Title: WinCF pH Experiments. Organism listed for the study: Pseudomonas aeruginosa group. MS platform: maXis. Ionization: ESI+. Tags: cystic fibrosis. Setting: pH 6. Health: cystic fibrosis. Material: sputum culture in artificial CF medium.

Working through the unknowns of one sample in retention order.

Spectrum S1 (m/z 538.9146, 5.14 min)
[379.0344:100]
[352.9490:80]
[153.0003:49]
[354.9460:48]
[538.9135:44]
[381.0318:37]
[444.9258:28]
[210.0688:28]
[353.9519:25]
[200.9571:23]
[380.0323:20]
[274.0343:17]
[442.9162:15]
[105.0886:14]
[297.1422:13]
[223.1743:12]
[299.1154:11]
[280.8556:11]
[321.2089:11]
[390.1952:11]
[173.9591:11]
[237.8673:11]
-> Ion C21H17Br2O5S+, likely [M+H]+ of C21H16Br2O5S; structure open.

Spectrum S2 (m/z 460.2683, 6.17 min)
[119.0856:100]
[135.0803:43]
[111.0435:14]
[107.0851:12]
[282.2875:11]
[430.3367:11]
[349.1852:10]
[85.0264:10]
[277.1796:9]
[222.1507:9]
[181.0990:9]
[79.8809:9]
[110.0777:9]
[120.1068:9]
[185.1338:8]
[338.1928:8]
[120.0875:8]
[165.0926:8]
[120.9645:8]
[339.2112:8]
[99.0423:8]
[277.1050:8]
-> Ion formula C26H38NO6+; adduct and structure open. A better scan would help confirm this.
Peak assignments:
- 107.0851 C8H11+
- 111.0435 C6H7O2+
- 119.0856 C9H11+
- 135.0803 C9H11O+
- 277.1050 C15H17O5+
- 277.1796 C17H25O3+

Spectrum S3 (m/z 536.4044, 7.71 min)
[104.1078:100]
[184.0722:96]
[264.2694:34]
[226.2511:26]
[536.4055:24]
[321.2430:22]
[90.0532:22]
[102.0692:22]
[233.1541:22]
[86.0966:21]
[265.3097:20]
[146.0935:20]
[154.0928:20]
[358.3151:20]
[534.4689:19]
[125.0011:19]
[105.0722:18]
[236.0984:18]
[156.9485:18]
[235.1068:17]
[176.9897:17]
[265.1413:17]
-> Best ion formula, uncertain: C28H59NO6P+. A better scan would help confirm this.

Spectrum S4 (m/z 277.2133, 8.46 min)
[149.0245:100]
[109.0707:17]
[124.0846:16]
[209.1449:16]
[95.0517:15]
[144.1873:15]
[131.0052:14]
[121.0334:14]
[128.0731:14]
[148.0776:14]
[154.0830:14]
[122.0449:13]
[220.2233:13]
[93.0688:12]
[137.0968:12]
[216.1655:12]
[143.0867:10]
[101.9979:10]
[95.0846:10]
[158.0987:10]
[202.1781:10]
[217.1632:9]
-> Small ions: 95.0846 C7H11+. Formula: undetermined. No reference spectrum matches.

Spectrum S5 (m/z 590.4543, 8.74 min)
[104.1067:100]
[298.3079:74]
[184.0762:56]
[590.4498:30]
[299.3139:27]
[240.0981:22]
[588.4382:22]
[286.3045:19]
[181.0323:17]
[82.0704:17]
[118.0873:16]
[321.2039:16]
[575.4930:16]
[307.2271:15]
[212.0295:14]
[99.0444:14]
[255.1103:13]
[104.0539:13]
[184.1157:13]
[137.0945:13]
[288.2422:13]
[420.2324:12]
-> Best ion formula, uncertain: C32H65NO6P+.

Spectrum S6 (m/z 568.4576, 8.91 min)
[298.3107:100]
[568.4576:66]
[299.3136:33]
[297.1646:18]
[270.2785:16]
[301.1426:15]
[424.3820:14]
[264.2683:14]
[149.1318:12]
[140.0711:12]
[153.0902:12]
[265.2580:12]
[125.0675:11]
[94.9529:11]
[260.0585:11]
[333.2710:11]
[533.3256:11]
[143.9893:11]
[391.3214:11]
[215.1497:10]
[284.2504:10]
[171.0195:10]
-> Best ion formula, uncertain: C33H62NO6+.

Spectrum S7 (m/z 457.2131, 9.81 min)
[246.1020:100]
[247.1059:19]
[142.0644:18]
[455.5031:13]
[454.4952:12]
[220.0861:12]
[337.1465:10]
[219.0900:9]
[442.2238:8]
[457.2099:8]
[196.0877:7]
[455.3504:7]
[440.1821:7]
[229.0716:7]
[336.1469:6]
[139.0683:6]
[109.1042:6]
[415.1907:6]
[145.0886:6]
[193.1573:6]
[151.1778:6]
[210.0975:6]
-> [M+H]+ of C29H24N6; best candidate, uncertain: Sudan Black B, CC1(C)Nc2cccc3c(N=Nc4ccc(N=Nc5ccccc5)c5ccccc45)ccc(c23)N1.
Peak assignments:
- 142.0644 C10H8N+
- 196.0877 C12H10N3+
- 219.0900 C15H11N2+
- 220.0861 C14H10N3+
- 246.1020 C16H12N3+
- 336.1469 C23H18N3+
- 337.1465 C22H17N4+
- 415.1907 C28H23N4+ loss of CH2N2
- 457.2099 C29H25N6+ precursor
Ranked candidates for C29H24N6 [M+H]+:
- Sudan Black B, CC1(C)Nc2cccc3c(N=Nc4ccc(N=Nc5ccccc5)c5ccccc45)ccc(c23)N1, p=0.61
- other, p=0.39

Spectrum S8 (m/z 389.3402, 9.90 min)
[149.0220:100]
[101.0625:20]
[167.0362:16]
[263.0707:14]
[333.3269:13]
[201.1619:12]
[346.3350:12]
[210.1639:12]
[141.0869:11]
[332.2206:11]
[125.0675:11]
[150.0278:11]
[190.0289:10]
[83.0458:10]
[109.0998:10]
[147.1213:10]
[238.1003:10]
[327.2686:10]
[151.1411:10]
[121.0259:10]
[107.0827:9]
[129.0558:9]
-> Best ion formula, uncertain: C24H46NaO2+. This ion alone may not settle the call. Some main peaks are unassigned, so the spectrum may be mixed.
